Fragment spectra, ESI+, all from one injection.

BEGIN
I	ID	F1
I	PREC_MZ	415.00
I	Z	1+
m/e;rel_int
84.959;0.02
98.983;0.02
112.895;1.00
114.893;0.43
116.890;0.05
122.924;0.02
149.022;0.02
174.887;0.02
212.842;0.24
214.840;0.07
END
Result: Likely inorganic or metal-containing ion. Estimated probability 0.80. RT 40 s.

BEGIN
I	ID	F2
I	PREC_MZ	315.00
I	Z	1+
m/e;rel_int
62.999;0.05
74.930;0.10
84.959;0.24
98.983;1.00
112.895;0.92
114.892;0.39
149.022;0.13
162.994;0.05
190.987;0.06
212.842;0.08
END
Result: Likely inorganic or metal-containing ion. This scan alone may not settle the call. Estimated probability 0.78. RT 40 s.

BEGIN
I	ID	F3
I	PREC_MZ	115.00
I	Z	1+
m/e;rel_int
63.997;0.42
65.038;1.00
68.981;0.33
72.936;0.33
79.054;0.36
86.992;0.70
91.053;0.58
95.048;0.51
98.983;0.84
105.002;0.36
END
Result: Likely inorganic or metal-containing ion. This scan alone may not settle the call. Estimated probability 0.78. RT 41 s.

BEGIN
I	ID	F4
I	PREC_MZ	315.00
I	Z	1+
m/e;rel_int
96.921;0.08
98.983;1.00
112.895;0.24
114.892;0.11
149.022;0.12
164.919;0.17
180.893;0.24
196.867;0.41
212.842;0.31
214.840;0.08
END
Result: Likely inorganic or metal-containing ion. Estimated probability 0.80. RT 41 s.

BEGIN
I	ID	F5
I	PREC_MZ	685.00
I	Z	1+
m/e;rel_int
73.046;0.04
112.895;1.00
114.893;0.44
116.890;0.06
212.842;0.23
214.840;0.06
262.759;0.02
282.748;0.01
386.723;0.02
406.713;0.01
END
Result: Likely inorganic or metal-containing ion. Estimated probability 0.80. RT 40 s.

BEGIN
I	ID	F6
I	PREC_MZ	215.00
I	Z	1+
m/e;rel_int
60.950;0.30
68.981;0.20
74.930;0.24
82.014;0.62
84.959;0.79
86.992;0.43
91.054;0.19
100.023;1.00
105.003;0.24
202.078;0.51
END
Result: Likely inorganic or metal-containing ion. This scan alone may not settle the call. Estimated probability 0.78. RT 41 s.

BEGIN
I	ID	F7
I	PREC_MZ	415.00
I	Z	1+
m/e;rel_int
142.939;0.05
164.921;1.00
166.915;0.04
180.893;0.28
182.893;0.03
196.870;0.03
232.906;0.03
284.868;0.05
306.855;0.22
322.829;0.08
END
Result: Likely inorganic or metal-containing ion. Estimated probability 0.80. RT 41 s.

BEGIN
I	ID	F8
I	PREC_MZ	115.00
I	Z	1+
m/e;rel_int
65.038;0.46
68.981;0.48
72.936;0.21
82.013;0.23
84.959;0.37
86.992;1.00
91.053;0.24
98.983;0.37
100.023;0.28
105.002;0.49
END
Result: Likely inorganic or metal-containing ion. This scan alone may not settle the call. Estimated probability 0.78. RT 41 s.

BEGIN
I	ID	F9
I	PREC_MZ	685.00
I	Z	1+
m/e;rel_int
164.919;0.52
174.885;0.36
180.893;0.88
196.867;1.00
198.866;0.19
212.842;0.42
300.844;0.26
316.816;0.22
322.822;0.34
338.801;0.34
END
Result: Likely inorganic or metal-containing ion. Estimated probability 0.80. RT 41 s.

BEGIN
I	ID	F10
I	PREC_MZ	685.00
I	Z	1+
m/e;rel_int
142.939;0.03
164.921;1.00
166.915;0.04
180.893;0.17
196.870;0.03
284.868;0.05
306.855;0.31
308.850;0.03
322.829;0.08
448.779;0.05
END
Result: Likely inorganic or metal-containing ion. Estimated probability 0.80. RT 41 s.

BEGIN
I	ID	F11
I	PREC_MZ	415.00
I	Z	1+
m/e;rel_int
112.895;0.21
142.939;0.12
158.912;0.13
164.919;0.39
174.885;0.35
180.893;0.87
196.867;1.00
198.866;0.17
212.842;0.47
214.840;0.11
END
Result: Likely inorganic or metal-containing ion. This scan alone may not settle the call. Estimated probability 0.78. RT 41 s.

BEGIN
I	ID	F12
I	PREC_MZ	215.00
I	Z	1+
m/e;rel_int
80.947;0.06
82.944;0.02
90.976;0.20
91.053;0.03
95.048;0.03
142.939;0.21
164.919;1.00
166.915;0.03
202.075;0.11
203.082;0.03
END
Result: Likely inorganic or metal-containing ion. Estimated probability 0.80. RT 42 s.

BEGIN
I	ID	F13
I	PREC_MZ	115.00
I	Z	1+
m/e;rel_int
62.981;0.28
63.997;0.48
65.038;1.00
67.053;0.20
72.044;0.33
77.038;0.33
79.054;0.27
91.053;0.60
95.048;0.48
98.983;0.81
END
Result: Likely inorganic or metal-containing ion. This scan alone may not settle the call. Estimated probability 0.78. RT 42 s.

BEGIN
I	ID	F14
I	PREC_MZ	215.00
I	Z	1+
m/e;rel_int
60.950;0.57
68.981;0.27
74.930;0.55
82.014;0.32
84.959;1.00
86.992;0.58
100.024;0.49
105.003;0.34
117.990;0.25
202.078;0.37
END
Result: Likely inorganic or metal-containing ion. This scan alone may not settle the call. Estimated probability 0.78. RT 40 s.

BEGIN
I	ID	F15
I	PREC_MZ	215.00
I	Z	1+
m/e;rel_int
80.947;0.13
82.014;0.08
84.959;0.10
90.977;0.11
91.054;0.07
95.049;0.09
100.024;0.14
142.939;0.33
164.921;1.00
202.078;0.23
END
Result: Likely inorganic or metal-containing ion. This scan alone may not settle the call. Estimated probability 0.78. RT 41 s.

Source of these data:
Organism listed for the study: Water
Study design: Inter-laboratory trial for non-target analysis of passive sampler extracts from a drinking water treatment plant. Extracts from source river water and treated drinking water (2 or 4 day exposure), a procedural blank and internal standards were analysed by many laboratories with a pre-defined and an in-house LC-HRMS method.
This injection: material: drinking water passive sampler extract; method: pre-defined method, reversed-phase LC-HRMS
Keywords: Network
